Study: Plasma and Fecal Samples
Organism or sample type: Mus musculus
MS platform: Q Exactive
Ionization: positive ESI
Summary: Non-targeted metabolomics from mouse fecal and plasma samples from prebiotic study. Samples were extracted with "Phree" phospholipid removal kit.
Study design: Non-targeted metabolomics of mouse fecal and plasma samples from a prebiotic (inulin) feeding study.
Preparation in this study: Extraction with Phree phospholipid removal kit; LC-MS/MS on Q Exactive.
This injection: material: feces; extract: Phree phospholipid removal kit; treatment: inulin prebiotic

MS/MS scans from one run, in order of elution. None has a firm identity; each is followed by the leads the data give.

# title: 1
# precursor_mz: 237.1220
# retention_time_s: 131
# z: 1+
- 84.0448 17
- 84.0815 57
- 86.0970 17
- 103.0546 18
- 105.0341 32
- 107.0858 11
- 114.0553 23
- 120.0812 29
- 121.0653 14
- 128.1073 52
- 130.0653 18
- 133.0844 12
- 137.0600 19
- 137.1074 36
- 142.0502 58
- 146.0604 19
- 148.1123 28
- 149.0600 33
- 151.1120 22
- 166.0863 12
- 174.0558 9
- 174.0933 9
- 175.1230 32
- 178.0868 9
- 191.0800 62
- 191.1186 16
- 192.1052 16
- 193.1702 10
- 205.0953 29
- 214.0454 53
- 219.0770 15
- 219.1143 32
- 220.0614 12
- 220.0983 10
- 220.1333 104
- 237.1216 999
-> Mass differences fit CH4O to 205.0953, C2H6O to 191.0800. Small ions: 151.1120 C10H15O+, 148.1123 C10H14N+, 142.0502 C6H8NO3+, 137.1074 C8H13N2+, 130.0653 C9H8N+, 128.1073 C7H14NO+, 121.0653 C8H9O+, 120.0812 C8H10N+, 114.0553 C5H8NO2+, 107.0858 C8H11+, 103.0546 C8H7+, 86.0970 C5H12N+, 84.0815 C5H10N+, 84.0448 C4H6NO+.

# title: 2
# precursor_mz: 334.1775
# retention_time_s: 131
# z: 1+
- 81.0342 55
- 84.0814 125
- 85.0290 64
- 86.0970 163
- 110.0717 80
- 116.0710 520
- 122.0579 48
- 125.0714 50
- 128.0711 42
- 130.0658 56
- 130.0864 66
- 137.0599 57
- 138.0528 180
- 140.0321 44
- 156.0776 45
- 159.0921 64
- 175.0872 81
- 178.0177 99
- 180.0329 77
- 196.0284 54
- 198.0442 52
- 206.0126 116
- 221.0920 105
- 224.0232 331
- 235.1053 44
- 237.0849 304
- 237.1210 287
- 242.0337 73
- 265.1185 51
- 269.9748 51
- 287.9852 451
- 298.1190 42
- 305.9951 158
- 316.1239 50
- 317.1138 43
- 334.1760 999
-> Small ions: 159.0921 C10H11N2+, 130.0864 C6H12NO2+, 130.0658 C9H8N+, 128.0711 C6H10NO2+, 125.0714 C6H9N2O+, 116.0710 C5H10NO2+, 86.0970 C5H12N+, 85.0290 C4H5O2+, 84.0814 C5H10N+, 81.0342 C5H5O+.

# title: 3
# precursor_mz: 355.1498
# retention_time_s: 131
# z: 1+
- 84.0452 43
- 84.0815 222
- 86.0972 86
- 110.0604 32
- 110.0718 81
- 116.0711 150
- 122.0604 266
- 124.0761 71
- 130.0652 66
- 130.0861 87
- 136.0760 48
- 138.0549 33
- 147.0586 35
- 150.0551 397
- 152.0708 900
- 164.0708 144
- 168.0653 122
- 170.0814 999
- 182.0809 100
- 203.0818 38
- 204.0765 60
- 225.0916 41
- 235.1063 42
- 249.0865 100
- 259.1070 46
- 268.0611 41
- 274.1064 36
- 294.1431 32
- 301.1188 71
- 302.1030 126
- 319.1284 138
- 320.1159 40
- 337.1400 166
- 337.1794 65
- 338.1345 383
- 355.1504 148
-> C16H23N2O7+; most likely C16H22N2O7 as [M+H]+. No structure assigned.
Peak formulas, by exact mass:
- 84.0452: C4H6NO+
- 84.0815: C5H10N+
- 86.0972: C5H12N+
- 116.0711: C5H10NO2+
- 122.0604: C7H8NO+
- 124.0761: C7H10NO+
- 130.0652: C9H8N+
- 130.0861: C6H12NO2+
- 136.0760: C8H10NO+
- 150.0551: C8H8NO2+
- 152.0708: C8H10NO2+
- 164.0708: C9H10NO2+
- 168.0653: C8H10NO3+
- 170.0814: C8H12NO3+
- 182.0809: C9H12NO3+
- 225.0916: C15H13O2+
- 249.0865: C12H13N2O4+
- 259.1070: C14H15N2O3+ loss of C2H8O4
- 301.1188: C16H17N2O4+ loss of 3 H2O
- 302.1030: C16H16NO5+ loss of 2 H2O + NH3
- 319.1284: C16H19N2O5+ loss of 2 H2O
- 337.1400: C16H21N2O6+ loss of H2O
- 355.1504: C16H23N2O7+ precursor
